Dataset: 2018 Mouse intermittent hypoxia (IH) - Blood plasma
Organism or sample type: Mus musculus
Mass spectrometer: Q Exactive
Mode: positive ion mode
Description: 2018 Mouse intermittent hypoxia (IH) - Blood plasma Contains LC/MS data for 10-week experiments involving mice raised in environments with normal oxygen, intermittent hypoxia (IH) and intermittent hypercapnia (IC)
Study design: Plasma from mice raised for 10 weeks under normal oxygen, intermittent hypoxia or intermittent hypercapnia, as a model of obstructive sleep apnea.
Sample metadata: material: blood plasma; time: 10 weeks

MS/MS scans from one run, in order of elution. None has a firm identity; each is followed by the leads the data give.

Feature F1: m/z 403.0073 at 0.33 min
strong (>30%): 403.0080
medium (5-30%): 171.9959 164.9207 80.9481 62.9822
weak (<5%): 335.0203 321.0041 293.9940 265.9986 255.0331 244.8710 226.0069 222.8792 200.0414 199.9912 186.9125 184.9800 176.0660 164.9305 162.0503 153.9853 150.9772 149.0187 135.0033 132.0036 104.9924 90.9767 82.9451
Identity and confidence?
Reads as inorganic or metal-containing ion. Confidence 0.80.

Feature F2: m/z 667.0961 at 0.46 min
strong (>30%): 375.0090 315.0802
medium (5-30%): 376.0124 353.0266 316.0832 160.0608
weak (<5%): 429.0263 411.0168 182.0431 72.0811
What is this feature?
Candidate ion formulas, none certain: C19H27N2O24+, score 0.13. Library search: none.

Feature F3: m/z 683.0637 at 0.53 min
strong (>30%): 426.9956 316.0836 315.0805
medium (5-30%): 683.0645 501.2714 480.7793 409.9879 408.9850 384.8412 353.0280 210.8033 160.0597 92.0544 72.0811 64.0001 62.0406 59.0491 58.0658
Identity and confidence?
Fragments with one fitting formula: 72.0811 C4H10N+, 59.0491 C3H7O+, 58.0658 C3H8N+. Formula: undetermined. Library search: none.

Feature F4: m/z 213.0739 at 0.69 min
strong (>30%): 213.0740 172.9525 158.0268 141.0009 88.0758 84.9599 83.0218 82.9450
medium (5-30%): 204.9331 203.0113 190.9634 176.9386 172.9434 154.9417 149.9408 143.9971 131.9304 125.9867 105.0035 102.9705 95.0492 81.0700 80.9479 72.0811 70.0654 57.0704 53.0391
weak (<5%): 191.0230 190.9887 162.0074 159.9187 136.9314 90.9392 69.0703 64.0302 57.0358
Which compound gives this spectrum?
Fragments with one fitting formula: 81.0700 C6H9+, 70.0654 C4H8N+, 57.0704 C4H9+, 53.0391 C4H5+. Formula: undetermined. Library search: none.

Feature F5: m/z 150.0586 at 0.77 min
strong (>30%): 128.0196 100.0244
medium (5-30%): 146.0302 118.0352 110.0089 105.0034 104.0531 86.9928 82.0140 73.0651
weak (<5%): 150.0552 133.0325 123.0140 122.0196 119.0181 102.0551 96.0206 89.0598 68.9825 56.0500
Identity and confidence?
Tentative composition C5H12NO2S+. Much of the strong signal is not assigned to this ion.

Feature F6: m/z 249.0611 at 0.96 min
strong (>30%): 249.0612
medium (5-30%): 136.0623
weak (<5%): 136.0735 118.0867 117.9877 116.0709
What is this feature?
Formula: undetermined. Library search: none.

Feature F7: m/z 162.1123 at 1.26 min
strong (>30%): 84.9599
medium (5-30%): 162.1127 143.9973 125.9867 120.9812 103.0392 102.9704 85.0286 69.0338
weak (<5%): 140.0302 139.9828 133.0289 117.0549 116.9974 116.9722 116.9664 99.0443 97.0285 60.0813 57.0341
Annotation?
Composition C7H16NO3+; not identified further. Much of the strong signal is not assigned to this ion.

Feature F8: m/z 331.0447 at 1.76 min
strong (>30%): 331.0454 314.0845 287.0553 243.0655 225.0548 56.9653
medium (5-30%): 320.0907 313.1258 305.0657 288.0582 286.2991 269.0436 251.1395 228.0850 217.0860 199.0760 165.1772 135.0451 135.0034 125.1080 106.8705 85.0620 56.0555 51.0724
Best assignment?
Precursor loses CO2 to 287.0553. Fragments with one fitting formula: 125.1080 C7H13N2+. Formula: undetermined. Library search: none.
